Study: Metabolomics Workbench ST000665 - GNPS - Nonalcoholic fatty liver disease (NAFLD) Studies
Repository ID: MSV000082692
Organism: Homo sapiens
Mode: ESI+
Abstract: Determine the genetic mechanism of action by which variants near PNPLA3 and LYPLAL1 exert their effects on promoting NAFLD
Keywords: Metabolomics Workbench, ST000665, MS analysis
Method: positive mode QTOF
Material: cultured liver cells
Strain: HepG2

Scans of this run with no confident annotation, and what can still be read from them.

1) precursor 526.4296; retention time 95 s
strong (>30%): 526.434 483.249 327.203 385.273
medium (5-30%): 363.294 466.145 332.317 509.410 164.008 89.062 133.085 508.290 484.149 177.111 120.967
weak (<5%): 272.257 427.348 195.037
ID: Best ion formula, uncertain: C27H60NO8+. This spectrum alone may not be enough to confirm it.

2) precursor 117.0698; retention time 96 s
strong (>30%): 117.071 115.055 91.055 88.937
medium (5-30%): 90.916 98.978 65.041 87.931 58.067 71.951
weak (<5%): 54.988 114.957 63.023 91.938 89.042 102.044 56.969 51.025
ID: Ion formula C9H9+; adduct and structure open.

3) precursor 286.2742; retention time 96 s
strong (>30%): 268.265 [C17H34NO+]
medium (5-30%): 286.275 [C17H36NO2+ precursor] 238.254 [C16H32N+] 250.254 [C17H32N+]
weak (<5%): 55.057 56.052 67.056 251.239 95.086 81.072 121.103 197.190 69.072
ID: Ion C17H36NO2+, likely [M+H]+ of C17H35NO2; structure open. Likely class: Organooxygen compounds. Confidence 0.98.

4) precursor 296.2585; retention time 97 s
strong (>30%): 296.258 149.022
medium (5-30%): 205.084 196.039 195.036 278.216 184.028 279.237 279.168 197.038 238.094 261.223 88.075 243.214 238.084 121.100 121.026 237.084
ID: Best ion formula, uncertain: C18H34NO2+.

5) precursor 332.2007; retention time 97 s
strong (>30%): 117.071 [C9H9+] 315.175 [C23H23O+]
medium (5-30%): 91.055 [C7H7+] 115.055 [C9H7+]
weak (<5%): 195.117 193.103 332.202 [C23H26NO+ precursor]
ID: Best ion formula, uncertain: C23H26NO+. Confidence 0.88.

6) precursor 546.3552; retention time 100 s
strong (>30%): 184.073 [C5H15NO4P+] 546.353 [C28H53NO7P+ precursor]
medium (5-30%): 487.270 528.346 [C28H51NO6P+] 125.000 [C2H6O4P+]
weak (<5%): 86.098 341.296 146.981 486.265 544.613 340.294
ID: A weak lead: LPC 20:3, C28H52NO7P, [M+H]+. Confidence 0.69.

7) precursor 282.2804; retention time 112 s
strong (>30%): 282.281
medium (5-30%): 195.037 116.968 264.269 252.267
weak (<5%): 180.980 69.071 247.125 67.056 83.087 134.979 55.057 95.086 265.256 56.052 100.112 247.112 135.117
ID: Mass differences fit H2O to 264.269. Fragments with one fitting formula: 100.112 C6H14N+, 95.086 C7H11+, 83.087 C6H11+.

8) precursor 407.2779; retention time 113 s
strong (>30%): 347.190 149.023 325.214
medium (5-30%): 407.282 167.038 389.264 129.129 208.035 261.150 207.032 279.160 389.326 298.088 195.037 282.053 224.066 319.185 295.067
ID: Ion formula C24H39O5+; adduct and structure open. This scan alone may not settle the call.

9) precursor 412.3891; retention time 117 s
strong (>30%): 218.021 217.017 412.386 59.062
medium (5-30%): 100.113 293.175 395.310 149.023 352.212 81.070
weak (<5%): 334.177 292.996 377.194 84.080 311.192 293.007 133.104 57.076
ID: Fragments with one fitting formula: 100.113 C6H14N+, 81.070 C6H9+.

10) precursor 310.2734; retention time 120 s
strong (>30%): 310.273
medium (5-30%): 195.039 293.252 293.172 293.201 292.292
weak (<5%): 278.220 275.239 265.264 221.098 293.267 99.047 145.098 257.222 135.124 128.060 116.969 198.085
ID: Best ion formula, uncertain: C19H36NO2+.

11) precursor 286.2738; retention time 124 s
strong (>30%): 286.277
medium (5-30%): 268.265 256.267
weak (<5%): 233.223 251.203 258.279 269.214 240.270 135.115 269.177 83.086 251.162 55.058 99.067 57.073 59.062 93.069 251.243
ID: Ion C17H36NO2+, likely [M+H]+ of C17H35NO2; structure open.

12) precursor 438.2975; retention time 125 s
strong (>30%): 438.297 [C21H45NO6P+ precursor]
medium (5-30%): 266.285 [C18H36N+] 319.196 420.288 [C21H43NO5P+] 284.294 [C18H38NO+] 378.231 239.148
weak (<5%): 421.352 364.260 [C18H39NO4P+] 133.085 320.199 385.350 155.009 149.024 [C8H5O3+] 337.201 395.257 [C19H40O6P+] 421.275 [C21H42O6P+] 89.060
ID: Probably LPE O-16:1, C21H44NO6P, as [M+H]+. Confidence 0.85.

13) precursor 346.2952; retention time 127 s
strong (>30%): 329.271 [C19H37O4+] 237.222 [C16H29O+] 311.259 [C19H35O3+] 219.212 [C16H27+]
medium (5-30%): 135.117 [C10H15+] 121.101 [C9H13+] 255.235 346.299 [C19H40NO4+ precursor] 149.133 [C11H17+] 81.071 [C6H9+] 95.088 123.117 [C9H15+] 69.071 [C5H9+] 83.087 [C6H11+] 282.278 [C18H36NO+] 137.132 [C10H17+] 93.070 [C7H9+]
weak (<5%): 163.150
ID: Ion C19H40NO4+, likely [M+NH4]+ of C19H36O4; structure open. Confidence 0.98.

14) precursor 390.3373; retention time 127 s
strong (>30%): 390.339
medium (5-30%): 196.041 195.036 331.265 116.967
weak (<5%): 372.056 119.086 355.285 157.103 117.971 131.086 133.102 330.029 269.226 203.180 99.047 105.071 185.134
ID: Best ion formula, uncertain: C25H44NO2+.

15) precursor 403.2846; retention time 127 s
strong (>30%): 403.286 [C25H39O4+ precursor]
medium (5-30%): 311.240 [C22H31O+] 293.227 [C22H29+] 343.201 283.245 [C21H31+] 293.180 215.181 [C16H23+] 223.155 173.131
weak (<5%): 171.117 [C13H15+] 269.226 [C20H29+] 147.118 [C11H15+] 161.130 141.073 100.110 385.266 284.262 145.101 [C11H13+]
ID: Best ion formula, uncertain: C25H39O4+. Confidence 0.85.
Possible structures for C25H38O4 [M+H]+ (probability): CCC1CC(OC(C)=O)C2(C)CCC3C(CC=C4CC(OC(C)=O)CCC43C)C12 0.04; CCC(=O)OC1CCC2C3CCC45CC6(O)CC(CC(C6)C4(C)C3CCC12C)O5 0.03; other 0.93
